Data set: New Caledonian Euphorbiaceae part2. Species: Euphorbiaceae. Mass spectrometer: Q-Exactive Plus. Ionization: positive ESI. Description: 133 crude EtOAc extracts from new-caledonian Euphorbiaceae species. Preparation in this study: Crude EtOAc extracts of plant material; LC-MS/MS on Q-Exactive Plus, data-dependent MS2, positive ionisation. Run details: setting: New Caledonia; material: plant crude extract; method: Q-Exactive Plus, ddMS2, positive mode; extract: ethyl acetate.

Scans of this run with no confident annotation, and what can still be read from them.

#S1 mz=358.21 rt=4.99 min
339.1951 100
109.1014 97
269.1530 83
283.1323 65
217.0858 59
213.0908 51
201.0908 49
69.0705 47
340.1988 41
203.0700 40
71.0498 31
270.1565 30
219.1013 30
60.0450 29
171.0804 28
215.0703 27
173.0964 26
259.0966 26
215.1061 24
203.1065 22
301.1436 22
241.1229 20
Composition C22H29O4+; not identified further. The selected precursor is its M+1 isotope peak. Estimated probability 0.94.

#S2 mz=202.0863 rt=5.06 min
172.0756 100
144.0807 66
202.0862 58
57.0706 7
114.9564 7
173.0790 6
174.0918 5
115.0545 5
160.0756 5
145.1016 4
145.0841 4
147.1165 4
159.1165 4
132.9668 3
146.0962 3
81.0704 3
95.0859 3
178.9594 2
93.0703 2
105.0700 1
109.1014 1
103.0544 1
Low-mass fragments fit 144.0807 C10H10N+, 57.0706 C4H9+. Formula: undetermined. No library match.

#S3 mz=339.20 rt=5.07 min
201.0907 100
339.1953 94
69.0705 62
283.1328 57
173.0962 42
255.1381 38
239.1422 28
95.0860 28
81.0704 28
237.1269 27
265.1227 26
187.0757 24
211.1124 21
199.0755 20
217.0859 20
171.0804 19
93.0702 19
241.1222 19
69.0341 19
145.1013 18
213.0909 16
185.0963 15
Low-mass fragments fit 95.0860 C7H11+, 81.0704 C6H9+, 69.0705 C5H9+. Formula: undetermined. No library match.

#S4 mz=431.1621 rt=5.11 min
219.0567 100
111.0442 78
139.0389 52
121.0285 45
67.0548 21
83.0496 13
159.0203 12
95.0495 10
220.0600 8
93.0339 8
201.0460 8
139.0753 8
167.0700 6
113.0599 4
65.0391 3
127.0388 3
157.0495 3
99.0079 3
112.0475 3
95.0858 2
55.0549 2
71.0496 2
Low-mass fragments fit 139.0389 C7H7O3+, 111.0442 C6H7O2+, 67.0548 C5H7+. Formula: undetermined. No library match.

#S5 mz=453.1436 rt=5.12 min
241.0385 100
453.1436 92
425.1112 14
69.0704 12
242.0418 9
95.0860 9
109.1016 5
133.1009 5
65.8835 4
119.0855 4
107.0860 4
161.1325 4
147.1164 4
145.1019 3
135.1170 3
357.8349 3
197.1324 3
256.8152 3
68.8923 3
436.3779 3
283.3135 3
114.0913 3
Low-mass fragments fit 109.1016 C8H13+, 95.0860 C7H11+, 69.0704 C5H9+. Formula: undetermined. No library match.

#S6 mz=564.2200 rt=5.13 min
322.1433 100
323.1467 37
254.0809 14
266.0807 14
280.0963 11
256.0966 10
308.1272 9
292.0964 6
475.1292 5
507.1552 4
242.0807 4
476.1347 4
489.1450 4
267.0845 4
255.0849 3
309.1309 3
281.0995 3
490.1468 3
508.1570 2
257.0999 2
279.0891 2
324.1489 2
Formula: undetermined. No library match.

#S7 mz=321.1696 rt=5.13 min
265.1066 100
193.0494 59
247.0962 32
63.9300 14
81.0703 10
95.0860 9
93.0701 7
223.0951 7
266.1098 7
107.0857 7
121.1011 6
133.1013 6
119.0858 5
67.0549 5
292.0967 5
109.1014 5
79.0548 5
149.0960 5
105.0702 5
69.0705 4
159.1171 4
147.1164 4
Low-mass fragments fit 95.0860 C7H11+, 93.0701 C7H9+, 81.0703 C6H9+. Formula: undetermined. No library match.

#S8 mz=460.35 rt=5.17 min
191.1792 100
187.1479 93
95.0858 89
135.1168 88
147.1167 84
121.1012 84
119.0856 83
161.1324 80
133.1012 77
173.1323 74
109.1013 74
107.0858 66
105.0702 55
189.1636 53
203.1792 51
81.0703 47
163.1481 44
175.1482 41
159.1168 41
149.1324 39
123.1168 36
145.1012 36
Likely formula C29H46O4 ([M+H]+, ion C29H47O4+). Likely class: Prenol lipids. The selected precursor is its M+1 isotope peak. Estimated probability 0.89.

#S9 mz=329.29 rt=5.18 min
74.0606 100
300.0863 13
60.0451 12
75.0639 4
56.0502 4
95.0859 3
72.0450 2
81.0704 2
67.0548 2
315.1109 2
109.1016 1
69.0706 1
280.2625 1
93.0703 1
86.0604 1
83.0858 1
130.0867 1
Low-mass fragments fit 74.0606 C3H8NO+, 60.0451 C2H6NO+. Formula: undetermined. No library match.

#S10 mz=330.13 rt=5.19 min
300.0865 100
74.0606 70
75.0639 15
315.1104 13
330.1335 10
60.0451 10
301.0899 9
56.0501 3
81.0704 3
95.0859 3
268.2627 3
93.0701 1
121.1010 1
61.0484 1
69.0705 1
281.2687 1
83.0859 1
Low-mass fragments fit 74.0606 C3H8NO+, 60.0451 C2H6NO+. Formula: undetermined. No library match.

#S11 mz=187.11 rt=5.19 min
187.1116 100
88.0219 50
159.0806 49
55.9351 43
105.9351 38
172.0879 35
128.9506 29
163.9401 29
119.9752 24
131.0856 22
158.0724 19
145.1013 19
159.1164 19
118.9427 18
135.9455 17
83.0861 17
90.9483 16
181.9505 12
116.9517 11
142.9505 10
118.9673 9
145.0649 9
Low-mass fragments fit 145.1013 C11H13+, 131.0856 C10H11+, 83.0861 C6H11+. Formula: undetermined. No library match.

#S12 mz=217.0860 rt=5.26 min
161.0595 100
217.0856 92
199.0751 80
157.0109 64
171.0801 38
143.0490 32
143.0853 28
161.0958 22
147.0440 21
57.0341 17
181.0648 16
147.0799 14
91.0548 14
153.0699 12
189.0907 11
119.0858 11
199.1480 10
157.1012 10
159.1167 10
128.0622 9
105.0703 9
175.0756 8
Low-mass fragments fit 143.0853 C11H11+, 91.0548 C7H7+, 57.0341 C3H5O+. Formula: undetermined. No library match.

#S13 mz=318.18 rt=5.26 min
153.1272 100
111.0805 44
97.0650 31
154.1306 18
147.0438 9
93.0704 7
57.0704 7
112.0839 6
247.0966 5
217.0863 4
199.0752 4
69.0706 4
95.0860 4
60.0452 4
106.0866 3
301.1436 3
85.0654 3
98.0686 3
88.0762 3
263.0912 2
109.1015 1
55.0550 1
Low-mass fragments fit 111.0805 C7H11O+, 97.0650 C6H9O+, 93.0704 C7H9+. Formula: undetermined. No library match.

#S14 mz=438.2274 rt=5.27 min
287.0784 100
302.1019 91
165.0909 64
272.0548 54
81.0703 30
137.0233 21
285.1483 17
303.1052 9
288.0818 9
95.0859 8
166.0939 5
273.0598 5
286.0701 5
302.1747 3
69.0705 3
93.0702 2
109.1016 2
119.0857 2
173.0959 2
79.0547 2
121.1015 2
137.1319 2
Low-mass fragments fit 95.0859 C7H11+, 81.0703 C6H9+. Formula: undetermined. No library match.

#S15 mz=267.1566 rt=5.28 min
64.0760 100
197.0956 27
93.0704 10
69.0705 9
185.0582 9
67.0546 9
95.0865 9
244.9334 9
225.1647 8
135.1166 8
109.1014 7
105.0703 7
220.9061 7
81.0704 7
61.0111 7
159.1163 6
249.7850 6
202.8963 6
Low-mass fragments fit 109.1014 C8H13+, 69.0705 C5H9+, 67.0546 C5H7+. Formula: undetermined. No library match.

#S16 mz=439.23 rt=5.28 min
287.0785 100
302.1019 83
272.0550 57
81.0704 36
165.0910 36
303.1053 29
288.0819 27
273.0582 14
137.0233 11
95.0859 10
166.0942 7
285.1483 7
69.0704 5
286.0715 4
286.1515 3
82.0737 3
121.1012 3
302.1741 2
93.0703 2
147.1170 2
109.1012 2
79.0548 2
Best ion formula, uncertain: C26H32NO5+. The selected precursor is its M+1 isotope peak. Estimated probability 0.72.

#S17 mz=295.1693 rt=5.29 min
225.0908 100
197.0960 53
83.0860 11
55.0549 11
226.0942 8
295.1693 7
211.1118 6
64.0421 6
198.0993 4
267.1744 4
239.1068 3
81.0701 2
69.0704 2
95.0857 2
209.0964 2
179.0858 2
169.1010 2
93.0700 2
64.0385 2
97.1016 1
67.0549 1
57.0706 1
Low-mass fragments fit 83.0860 C6H11+, 55.0549 C4H7+. Formula: undetermined. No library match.

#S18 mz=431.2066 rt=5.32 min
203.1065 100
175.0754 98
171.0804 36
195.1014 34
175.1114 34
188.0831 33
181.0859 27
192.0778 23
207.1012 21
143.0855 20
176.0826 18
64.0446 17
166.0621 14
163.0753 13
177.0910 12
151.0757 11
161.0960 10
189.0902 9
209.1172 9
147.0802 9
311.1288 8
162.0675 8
Low-mass fragments fit 151.0757 C9H11O2+, 143.0855 C11H11+. Formula: undetermined. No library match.

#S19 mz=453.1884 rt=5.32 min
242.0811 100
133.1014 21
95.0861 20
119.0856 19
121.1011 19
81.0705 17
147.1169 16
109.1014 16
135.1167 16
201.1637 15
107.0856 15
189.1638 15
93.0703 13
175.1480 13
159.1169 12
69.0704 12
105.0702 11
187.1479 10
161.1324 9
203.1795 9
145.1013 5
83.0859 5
Low-mass fragments fit 133.1014 C10H13+, 119.0856 C9H11+, 95.0861 C7H11+. Formula: undetermined. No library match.

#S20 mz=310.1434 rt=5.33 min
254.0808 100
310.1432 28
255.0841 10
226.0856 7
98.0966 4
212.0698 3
Formula: undetermined. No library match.

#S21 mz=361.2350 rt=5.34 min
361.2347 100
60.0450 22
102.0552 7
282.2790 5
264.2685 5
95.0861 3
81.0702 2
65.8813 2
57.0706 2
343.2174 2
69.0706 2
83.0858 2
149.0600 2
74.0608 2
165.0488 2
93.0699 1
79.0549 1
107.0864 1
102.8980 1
Low-mass fragments fit 102.0552 C4H8NO2+, 95.0861 C7H11+, 60.0450 C2H6NO+. Formula: undetermined. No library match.

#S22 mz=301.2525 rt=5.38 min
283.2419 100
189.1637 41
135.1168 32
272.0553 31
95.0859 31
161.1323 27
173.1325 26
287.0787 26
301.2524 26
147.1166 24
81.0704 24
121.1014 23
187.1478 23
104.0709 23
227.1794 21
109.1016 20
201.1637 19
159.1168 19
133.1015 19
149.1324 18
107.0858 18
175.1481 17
Low-mass fragments fit 161.1323 C12H17+, 135.1168 C10H15+, 95.0859 C7H11+. Formula: undetermined. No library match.
